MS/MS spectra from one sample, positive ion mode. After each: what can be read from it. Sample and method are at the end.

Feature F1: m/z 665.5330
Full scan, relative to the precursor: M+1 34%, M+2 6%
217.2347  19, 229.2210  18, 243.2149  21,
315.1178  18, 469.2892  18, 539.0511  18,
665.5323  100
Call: Composition C38H74NaO7+; not identified further. Another ion of the same compound would help confirm this. RT 36.9 min. Energy setting: 30.

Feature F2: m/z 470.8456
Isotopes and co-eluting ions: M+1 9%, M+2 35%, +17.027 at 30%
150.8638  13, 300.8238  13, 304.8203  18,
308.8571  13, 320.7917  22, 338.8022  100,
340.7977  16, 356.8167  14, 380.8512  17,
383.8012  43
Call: Likely inorganic or metal-containing ion. RT 37.0 min. Energy setting: 30.

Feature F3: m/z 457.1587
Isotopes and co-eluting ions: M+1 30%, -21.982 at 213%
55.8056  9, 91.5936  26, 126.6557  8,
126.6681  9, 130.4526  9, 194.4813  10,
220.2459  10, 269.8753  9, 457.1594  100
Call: Best ion formula, uncertain: C21H26N2NaO8+. Another ion of the same compound would help confirm this. RT 36.0 min. Energy setting: 30.

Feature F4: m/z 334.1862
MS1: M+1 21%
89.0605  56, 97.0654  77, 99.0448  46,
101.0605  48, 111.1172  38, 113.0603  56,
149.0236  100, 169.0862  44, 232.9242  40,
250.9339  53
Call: Best ion formula, uncertain: C15H28NO7+. RT 36.3 min. Energy setting: 30.

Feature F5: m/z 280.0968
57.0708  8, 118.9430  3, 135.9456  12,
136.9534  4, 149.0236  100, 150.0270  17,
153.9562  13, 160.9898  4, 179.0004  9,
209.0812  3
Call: Candidate ion formulas, none certain: C17H14NO3+ 0.62. The first would be C17H13NO3 as [M+H]+. The spectrum may be mixed. RT 35.9 min. Energy setting: 30.

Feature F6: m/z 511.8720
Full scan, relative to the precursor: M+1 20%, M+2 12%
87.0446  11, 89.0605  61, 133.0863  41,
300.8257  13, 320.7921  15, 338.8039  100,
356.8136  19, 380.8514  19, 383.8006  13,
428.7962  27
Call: Likely inorganic or metal-containing ion. RT 36.5 min. Energy setting: 30.

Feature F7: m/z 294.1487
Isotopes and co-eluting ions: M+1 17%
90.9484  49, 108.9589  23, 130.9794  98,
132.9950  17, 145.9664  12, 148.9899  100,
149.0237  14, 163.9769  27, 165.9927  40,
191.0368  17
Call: Probably not a sample metabolite as such: iron adduct ion, FeC12H30O4+. RT 36.3 min. Energy setting: 30.

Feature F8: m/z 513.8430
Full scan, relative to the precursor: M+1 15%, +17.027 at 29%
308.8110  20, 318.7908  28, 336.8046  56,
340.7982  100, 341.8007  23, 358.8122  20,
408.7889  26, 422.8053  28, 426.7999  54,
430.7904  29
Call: Likely inorganic or metal-containing ion. RT 37.0 min. Energy setting: 30.

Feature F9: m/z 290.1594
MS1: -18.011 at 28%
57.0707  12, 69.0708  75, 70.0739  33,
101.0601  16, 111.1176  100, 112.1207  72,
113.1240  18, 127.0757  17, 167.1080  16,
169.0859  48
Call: Best ion formula, uncertain: C13H24NO6+. RT 36.1 min. Energy setting: 30.

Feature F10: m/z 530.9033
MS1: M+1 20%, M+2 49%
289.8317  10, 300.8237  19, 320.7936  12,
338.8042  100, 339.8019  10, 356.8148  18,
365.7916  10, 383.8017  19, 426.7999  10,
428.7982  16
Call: Likely inorganic or metal-containing ion. RT 36.5 min. Energy setting: 30.

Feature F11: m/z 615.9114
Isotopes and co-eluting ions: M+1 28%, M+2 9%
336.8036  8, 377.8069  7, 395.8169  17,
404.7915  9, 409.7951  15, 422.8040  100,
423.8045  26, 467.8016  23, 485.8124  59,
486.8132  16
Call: Likely inorganic or metal-containing ion. RT 37.0 min. Energy setting: 30.

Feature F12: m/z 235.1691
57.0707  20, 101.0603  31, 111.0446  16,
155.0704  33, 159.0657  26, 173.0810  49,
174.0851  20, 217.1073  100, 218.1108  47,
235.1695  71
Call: Best ion formula, uncertain: C15H23O2+. The call may need more than this one scan. Much of the strong signal is not assigned to this ion. RT 36.1 min. Energy setting: 30.

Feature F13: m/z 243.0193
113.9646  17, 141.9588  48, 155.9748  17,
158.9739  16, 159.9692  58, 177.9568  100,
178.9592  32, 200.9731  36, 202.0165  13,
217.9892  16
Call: Likely inorganic or metal-containing ion. RT 36.3 min. Energy setting: 30.

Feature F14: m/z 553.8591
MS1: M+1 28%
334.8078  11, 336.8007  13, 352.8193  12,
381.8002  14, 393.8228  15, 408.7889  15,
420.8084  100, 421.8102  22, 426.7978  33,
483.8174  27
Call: Likely inorganic or metal-containing ion. RT 36.9 min. Energy setting: 30.

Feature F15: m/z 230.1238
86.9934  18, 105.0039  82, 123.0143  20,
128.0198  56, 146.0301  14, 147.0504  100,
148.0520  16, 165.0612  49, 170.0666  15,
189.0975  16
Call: Not annotated. RT 36.1 min. Energy setting: 30.

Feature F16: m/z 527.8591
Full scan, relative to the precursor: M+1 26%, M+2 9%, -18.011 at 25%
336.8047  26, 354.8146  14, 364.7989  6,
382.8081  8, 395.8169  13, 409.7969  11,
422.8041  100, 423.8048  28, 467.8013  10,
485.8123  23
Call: Likely inorganic or metal-containing ion. RT 36.9 min. Energy setting: 30.

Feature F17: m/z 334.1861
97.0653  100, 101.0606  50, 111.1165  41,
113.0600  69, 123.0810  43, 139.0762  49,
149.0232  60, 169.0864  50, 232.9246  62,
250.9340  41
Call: Best ion formula, uncertain: C15H28NO7+. RT 36.0 min. Energy setting: 30.

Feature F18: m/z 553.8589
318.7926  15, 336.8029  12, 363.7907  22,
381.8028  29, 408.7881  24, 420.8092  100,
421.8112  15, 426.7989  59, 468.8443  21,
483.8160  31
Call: Likely inorganic or metal-containing ion. RT 36.5 min. Energy setting: 30.

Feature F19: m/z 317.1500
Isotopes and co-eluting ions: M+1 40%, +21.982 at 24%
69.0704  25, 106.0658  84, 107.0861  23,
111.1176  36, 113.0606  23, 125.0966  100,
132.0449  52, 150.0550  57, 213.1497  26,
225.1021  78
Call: Unknown. RT 36.1 min. Energy setting: 30.

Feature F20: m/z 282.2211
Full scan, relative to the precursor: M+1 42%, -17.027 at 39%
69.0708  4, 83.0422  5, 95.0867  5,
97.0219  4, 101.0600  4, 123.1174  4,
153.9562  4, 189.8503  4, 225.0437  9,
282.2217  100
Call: Likely siloxane background ion. This scan alone may not settle the call. RT 35.9 min. Energy setting: 30.

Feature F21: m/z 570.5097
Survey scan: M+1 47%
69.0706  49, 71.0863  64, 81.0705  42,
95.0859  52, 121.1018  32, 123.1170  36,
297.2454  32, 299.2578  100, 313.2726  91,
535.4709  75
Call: Composition C34H68NO5+; not identified further. RT 36.2 min. Energy setting: 30.

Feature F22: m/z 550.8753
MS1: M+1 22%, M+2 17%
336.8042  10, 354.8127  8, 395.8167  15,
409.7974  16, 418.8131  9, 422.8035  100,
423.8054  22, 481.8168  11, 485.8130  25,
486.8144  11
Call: Likely inorganic or metal-containing ion. RT 37.0 min. Energy setting: 30.

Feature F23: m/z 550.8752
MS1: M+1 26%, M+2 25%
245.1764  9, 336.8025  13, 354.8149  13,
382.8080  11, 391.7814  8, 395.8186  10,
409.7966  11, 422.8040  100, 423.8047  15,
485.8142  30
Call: Likely inorganic or metal-containing ion. RT 36.5 min. Energy setting: 30.

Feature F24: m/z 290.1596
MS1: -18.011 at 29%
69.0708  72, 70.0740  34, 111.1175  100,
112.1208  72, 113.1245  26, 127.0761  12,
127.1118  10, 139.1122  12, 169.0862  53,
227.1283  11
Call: Fragments: 169.0862 C9H13O3+, 127.0761 C7H11O2+, 111.1175 C8H15+, 69.0708 C5H9+. Best ion formula, uncertain: C13H24NO6+. RT 36.8 min. Energy setting: 30.

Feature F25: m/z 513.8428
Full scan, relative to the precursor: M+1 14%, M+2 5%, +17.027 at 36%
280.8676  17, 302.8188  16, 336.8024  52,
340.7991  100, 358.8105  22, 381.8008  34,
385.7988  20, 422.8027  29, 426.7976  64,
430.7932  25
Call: Likely inorganic or metal-containing ion. RT 36.5 min. Energy setting: 30.

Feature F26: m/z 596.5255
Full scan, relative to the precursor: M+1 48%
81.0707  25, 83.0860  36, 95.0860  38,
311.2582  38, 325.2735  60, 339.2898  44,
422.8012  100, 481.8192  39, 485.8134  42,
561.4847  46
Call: Composition C36H70NO5+; not identified further. RT 36.5 min. Energy setting: 30.

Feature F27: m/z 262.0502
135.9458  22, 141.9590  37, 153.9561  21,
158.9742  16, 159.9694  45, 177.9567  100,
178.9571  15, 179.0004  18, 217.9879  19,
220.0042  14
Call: Probably not a sample metabolite as such: iron adduct ion, FeC9H18O5+. RT 36.2 min. Energy setting: 30.

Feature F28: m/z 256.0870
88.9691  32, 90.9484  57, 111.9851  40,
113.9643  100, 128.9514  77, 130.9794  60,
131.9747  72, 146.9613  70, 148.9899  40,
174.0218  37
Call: Probably not a sample metabolite as such: iron adduct ion, FeC10H20N2O2+. RT 36.7 min. Energy setting: 30.

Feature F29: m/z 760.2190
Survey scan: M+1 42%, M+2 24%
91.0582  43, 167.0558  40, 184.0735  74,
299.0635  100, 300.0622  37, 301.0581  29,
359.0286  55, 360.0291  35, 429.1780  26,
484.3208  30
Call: Likely siloxane background ion. RT 36.8 min. Energy setting: 30.

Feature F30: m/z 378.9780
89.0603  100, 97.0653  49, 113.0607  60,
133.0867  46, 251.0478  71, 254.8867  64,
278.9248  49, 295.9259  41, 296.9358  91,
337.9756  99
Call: Likely inorganic or metal-containing ion. The spectrum may be mixed. RT 36.3 min. Energy setting: 30.

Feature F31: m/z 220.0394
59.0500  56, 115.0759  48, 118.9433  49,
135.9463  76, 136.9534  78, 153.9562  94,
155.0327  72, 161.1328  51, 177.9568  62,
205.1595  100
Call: Probably not a sample metabolite as such: iron adduct ion, FeC7H16O4+. RT 36.1 min. Energy setting: 30.

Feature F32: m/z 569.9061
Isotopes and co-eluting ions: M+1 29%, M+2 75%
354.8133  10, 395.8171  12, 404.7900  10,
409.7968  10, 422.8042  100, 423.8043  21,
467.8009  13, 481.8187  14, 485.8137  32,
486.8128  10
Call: Likely inorganic or metal-containing ion. RT 36.9 min. Energy setting: 30.

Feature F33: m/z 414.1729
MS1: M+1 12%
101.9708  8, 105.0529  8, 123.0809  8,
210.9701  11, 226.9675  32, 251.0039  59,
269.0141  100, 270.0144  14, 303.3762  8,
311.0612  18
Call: Probably not a sample metabolite as such: iron adduct ion, FeC16H38O6S+. This scan alone may not settle the call. RT 36.2 min. Energy setting: 30.

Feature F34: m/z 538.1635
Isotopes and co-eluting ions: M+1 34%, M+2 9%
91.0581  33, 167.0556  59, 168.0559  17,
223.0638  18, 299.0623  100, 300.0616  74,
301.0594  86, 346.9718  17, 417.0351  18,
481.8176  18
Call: Unknown. RT 36.5 min. Energy setting: 30.

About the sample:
Species named by the depositors: Reticulitermes speratus
MS platform: Q Exactive
Run details: tissue: Queen food; isolate: QF_MT552; organism: Reticulitermes speratus
Accession: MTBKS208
